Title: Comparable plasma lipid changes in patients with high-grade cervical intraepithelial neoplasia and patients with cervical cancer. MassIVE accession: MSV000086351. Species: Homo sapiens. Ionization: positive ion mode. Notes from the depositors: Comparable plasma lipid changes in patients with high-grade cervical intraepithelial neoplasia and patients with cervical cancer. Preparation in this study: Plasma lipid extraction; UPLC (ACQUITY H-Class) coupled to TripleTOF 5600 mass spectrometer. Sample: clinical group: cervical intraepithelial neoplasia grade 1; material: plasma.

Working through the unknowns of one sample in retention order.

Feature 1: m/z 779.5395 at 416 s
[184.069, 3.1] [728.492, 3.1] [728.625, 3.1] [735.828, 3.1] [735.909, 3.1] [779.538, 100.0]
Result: Best ion formula, uncertain: C44H77NO8P+. The selected precursor is its M+1 isotope peak.

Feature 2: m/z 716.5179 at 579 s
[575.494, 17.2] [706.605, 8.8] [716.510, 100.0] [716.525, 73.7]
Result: Best ion formula, uncertain: C39H75NO8P+.

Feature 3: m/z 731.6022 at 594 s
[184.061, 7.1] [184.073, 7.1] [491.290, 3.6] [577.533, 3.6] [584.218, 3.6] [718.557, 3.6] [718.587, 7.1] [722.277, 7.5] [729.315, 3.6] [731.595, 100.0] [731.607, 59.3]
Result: Best ion formula, uncertain: C41H84N2O6P+.

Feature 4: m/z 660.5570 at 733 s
[337.274, 6.1](C21H37O3+) [339.285, 18.7] [339.290, 25.1](C21H39O3+) [643.514, 18.7] [643.528, 18.7](C41H71O5+ (NH3 lost)) [643.546, 15.6] [660.553, 73.7](precursor) [660.564, 100.0](precursor)
Result: Best ion formula, uncertain: C41H74NO5+. A better scan would help confirm this.

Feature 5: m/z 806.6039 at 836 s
[159.120, 6.8] [387.295, 13.7] [665.587, 13.7](C45H77O3+) [804.076, 13.7] [806.594, 100.0] [806.610, 93.1](precursor)
Result: Probably PE O-42:6, C47H84NO7P, as [M+H]+.

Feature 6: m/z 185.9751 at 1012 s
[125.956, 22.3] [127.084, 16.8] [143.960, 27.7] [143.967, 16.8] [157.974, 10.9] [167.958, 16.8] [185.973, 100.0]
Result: Reads as inorganic or metal-containing ion.
